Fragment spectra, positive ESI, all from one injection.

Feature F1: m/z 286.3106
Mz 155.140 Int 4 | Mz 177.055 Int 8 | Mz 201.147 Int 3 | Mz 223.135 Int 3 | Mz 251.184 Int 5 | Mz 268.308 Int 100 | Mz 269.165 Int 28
Ion formula probably C18H40NO+. This scan alone may not settle the call. RT = 1981 s

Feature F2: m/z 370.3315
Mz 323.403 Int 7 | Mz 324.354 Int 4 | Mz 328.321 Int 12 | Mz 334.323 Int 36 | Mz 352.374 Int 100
Composition C22H44NO3+; not identified further. This scan alone may not settle the call. Much of the strong signal is not assigned to this ion. RT = 1999 s

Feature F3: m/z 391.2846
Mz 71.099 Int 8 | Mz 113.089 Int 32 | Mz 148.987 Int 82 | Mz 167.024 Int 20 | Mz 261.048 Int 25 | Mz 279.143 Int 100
Ion formula probably C24H39O4+. This scan alone may not settle the call. Much of the strong signal is not assigned to this ion. RT = 1988 s

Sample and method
Sample origin: Homo sapiens
Mass spectrometer: LTQ Orbitrap Velos
Preparation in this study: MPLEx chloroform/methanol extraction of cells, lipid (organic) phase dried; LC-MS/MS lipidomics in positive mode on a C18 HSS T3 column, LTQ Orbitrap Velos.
Sample: treatment: icMERS-CoV infection; material: primary lung fibroblasts; time: 36 h; method: lipidomics LC-MS/MS, HSST3 column, positive mode
Dataset: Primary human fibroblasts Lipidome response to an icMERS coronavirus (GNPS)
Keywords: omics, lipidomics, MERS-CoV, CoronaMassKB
